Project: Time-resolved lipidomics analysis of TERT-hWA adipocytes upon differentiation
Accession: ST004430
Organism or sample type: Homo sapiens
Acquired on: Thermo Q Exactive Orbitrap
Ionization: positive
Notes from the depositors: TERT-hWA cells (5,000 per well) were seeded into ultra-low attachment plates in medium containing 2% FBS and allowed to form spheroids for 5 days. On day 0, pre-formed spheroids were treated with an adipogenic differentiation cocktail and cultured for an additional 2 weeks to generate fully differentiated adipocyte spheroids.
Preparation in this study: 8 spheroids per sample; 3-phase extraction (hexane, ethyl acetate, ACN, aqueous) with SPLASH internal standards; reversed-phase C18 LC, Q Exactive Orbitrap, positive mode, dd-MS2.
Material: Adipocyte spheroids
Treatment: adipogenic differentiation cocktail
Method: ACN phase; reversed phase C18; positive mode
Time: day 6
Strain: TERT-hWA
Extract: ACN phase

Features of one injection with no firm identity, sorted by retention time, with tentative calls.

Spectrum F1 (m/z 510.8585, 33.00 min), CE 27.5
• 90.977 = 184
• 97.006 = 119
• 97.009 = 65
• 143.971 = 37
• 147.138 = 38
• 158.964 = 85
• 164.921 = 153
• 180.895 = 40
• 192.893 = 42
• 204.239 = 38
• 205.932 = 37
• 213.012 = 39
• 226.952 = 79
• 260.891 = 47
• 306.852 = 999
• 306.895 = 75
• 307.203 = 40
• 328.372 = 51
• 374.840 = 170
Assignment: Likely inorganic or metal-containing ion. The spectrum may be mixed.

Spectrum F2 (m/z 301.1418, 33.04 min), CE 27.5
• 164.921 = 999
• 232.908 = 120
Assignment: Best ion formula, uncertain: C16H22NaO4+. Another ion of the same compound would help confirm this. Much of the strong signal is not assigned to this ion. The spectrum may be mixed.

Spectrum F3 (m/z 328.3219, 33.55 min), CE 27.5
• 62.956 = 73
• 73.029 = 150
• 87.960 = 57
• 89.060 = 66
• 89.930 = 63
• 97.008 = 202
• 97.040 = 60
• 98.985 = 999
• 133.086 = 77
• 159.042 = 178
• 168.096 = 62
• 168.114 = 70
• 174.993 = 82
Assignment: Fragments with one fitting formula: 97.040 C4H5N2O+. No formula scored well. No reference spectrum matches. The spectrum may be mixed.
